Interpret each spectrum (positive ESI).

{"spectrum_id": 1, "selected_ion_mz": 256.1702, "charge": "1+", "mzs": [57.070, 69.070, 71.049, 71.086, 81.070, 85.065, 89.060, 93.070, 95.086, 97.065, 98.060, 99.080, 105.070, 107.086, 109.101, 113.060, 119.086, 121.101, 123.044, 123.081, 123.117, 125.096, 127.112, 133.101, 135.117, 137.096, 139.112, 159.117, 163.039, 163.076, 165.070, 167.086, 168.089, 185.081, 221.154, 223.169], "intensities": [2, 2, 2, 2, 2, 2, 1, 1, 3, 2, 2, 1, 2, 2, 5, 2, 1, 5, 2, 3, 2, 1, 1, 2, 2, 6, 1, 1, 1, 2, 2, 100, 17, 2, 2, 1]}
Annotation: Ion formula C17H22NO+; adduct and structure open. This scan alone may not settle the call. Retention 4.4 min.
Peaks:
m/z 109.101 C8H13+
m/z 121.101 C9H13+
m/z 137.096 C9H13O+
m/z 167.086 C13H11+

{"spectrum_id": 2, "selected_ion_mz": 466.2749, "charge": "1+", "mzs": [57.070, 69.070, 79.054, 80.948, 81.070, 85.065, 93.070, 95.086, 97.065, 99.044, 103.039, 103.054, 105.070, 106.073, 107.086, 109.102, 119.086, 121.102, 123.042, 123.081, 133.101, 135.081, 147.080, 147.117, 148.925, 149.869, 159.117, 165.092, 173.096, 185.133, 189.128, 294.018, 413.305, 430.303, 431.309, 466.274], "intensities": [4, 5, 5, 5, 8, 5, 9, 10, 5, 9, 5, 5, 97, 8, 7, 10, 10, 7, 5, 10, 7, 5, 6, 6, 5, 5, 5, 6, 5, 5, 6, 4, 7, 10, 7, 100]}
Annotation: Small ions: 165.092 C10H13O2+, 159.117 C12H15+, 147.117 C11H15+, 135.081 C9H11O+, 133.101 C10H13+, 123.081 C8H11O+, 121.102 C9H13+, 119.086 C9H11+, 109.102 C8H13+, 107.086 C8H11+, 105.070 C8H9+, 103.054 C8H7+, 103.039 C4H7O3+, 99.044 C5H7O2+, 97.065 C6H9O+, 95.086 C7H11+, 93.070 C7H9+, 85.065 C5H9O+, 81.070 C6H9+, 79.054 C6H7+. Tentative formulas, best first: C32H36NO2+ 0.48. Retention 4.6 min.

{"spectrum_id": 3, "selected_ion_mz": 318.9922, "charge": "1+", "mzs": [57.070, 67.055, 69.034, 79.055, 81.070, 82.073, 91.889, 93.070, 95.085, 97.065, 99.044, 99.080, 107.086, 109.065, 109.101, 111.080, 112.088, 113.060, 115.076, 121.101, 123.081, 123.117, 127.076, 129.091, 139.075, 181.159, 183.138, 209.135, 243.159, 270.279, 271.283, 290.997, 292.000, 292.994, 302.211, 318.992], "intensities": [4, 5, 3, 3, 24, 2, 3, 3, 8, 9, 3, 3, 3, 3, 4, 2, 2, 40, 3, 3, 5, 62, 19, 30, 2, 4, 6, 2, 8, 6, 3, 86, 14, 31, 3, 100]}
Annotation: Mass differences fit CO to 290.997. Small ions: 113.060 C6H9O2+, 97.065 C6H9O+, 95.085 C7H11+, 81.070 C6H9+, 67.055 C5H7+. Retention 4.7 min.

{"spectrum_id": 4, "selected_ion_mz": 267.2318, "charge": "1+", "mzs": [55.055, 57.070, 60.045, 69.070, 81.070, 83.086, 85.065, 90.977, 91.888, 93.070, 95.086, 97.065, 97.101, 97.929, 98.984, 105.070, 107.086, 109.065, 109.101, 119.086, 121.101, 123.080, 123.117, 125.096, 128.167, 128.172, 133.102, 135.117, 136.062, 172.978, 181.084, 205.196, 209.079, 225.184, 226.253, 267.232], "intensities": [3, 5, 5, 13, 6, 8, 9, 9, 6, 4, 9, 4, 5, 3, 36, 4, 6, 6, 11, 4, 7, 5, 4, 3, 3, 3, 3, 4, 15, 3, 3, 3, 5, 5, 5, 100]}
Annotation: C17H31O2+; most likely C17H30O2 as [M+H]+. No structure assigned. Retention 5.6 min.
Peaks:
m/z 55.055 C4H7+
m/z 57.070 C4H9+
m/z 69.070 C5H9+
m/z 81.070 C6H9+
m/z 83.086 C6H11+
m/z 85.065 C5H9O+
m/z 93.070 C7H9+
m/z 95.086 C7H11+
m/z 97.065 C6H9O+
m/z 97.101 C7H13+
m/z 105.070 C8H9+
m/z 107.086 C8H11+
m/z 109.065 C7H9O+
m/z 109.101 C8H13+
m/z 119.086 C9H11+
m/z 121.101 C9H13+
m/z 123.080 C8H11O+
m/z 123.117 C9H15+
m/z 125.096 C8H13O+
m/z 133.102 C10H13+
m/z 135.117 C10H15+
m/z 205.196 C15H25+
m/z 225.184 C14H25O2+
m/z 267.232 C17H31O2+ precursor

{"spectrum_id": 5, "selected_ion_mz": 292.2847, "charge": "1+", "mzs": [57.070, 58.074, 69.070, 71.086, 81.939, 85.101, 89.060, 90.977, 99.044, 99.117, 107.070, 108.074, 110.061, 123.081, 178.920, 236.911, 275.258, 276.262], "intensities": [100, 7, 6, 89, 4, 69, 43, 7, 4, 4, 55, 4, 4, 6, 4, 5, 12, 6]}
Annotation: Likely 2-(2-dodecoxyethoxy)ethanol, CCCCCCCCCCCCOCCOCCO or a close isomer (C16H34O3, [M+NH4]+). Retention 5.9 min.
Ranked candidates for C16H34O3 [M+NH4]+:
2-(2-dodecoxyethoxy)ethanol, CCCCCCCCCCCCOCCOCCO: 0.74
2-[2-(10-methylundecoxy)ethoxy]ethanol, CC(C)CCCCCCCCCOCCOCCO: 0.03
not listed: 0.23
Peaks:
m/z 57.070 C4H9+
m/z 69.070 C5H9+
m/z 71.086 C5H11+
m/z 85.101 C6H13+
m/z 107.070 C4H11O3+
m/z 275.258 C16H35O3+

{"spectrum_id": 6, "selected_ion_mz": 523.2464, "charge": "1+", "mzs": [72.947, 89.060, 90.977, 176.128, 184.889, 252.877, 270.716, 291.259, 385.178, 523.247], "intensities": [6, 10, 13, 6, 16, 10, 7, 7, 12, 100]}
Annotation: Ion formula C29H40KO6+; adduct and structure open. Another ion of the same compound would help confirm this. Retention 6.3 min.

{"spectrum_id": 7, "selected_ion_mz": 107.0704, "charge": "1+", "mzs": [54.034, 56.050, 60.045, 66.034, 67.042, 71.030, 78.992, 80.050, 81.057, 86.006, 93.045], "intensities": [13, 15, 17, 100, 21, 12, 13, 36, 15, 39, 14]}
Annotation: Ion formula probably C4H11O3+. This scan alone may not settle the call. Some main peaks are unassigned, so the spectrum may be mixed. Retention 6.4 min.

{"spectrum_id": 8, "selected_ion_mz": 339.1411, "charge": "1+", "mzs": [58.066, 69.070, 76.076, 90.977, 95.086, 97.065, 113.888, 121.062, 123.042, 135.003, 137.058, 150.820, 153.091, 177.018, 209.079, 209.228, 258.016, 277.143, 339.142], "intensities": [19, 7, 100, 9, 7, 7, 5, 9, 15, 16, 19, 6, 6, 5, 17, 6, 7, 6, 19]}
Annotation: Ion formula probably C15H24NaO7+. Another ion of the same compound would help confirm this. Some main peaks are unassigned, so the spectrum may be mixed. Retention 6.6 min.

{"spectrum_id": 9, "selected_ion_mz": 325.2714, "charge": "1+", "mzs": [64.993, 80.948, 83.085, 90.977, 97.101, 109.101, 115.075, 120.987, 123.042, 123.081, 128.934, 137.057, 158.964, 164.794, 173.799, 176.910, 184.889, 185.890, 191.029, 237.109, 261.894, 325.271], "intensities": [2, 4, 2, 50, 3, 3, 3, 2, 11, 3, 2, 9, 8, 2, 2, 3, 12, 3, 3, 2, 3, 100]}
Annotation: Ion formula probably C18H38NaO3+. Another ion of the same compound would help confirm this. Retention 6.7 min.

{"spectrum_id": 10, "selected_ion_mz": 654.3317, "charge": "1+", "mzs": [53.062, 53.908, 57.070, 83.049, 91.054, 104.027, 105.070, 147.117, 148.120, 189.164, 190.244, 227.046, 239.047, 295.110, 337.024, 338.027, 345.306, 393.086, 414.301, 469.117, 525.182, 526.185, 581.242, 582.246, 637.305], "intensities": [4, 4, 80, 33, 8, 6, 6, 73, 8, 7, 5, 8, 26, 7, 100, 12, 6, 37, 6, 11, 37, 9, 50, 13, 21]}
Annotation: C33H54NO8P2+; most likely C33H50O8P2 as [M+NH4]+. No structure assigned. Retention 6.8 min.
Ranked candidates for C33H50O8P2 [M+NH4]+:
CC(C)(C)c1ccc(OP2(=O)OCC3(CO2)COP(=O)(Oc2ccc(C(C)(C)C)cc2C(C)(C)C)OC3)c(C(C)(C)C)c1: 0.39
not listed: 0.61
Peaks:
m/z 57.070 C4H9+
m/z 83.049 C5H7O+
m/z 91.054 C7H7+
m/z 105.070 C8H9+
m/z 147.117 C11H15+
m/z 189.164 C14H21+
m/z 227.046 C10H12O4P+
m/z 239.047 C11H12O4P+
m/z 295.110 C15H20O4P+
m/z 337.024 C11H15O8P2+
m/z 393.086 C15H23O8P2+
m/z 414.301 C26H40NO3+
m/z 469.117 C21H27O8P2+
m/z 525.182 C25H35O8P2+
m/z 581.242 C29H43O8P2+
m/z 637.305 C33H51O8P2+

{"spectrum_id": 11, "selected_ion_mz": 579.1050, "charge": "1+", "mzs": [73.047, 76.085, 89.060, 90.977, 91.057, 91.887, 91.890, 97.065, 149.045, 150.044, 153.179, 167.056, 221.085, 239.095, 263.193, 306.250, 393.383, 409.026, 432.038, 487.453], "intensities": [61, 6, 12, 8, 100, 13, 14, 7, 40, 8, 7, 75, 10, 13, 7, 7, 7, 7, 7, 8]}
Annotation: Likely siloxane background ion. Retention 7.1 min.

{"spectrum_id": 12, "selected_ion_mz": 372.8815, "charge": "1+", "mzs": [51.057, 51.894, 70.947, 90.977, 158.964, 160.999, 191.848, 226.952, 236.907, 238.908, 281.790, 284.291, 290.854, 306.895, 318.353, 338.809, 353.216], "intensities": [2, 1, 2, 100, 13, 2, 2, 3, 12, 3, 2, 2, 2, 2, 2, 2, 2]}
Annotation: Likely inorganic or metal-containing ion. Retention 8.3 min.

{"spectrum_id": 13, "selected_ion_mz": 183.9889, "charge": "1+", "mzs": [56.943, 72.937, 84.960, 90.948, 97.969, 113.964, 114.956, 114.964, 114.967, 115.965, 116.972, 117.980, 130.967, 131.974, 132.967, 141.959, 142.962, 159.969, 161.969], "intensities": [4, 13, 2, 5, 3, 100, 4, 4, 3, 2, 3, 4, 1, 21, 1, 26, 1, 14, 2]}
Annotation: Likely inorganic or metal-containing ion. Retention 8.5 min.

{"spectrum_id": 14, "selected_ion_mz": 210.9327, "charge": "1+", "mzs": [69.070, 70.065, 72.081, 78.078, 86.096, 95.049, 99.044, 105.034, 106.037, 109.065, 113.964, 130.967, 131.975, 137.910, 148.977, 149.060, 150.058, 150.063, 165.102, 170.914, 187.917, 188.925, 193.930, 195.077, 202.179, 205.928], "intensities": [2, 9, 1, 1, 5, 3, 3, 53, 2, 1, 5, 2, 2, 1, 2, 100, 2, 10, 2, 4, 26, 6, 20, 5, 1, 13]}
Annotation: Likely inorganic or metal-containing ion. Retention 9.0 min.

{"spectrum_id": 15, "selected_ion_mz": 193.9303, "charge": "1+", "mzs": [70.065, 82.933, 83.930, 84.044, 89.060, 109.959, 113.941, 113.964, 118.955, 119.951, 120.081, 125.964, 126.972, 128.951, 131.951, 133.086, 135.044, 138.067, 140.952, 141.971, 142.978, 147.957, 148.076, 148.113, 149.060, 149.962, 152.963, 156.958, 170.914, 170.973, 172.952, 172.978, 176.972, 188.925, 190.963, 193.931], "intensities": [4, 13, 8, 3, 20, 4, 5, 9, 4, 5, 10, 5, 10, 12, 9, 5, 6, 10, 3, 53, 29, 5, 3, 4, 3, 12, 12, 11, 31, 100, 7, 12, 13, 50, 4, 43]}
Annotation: Likely inorganic or metal-containing ion. Retention 9.0 min.
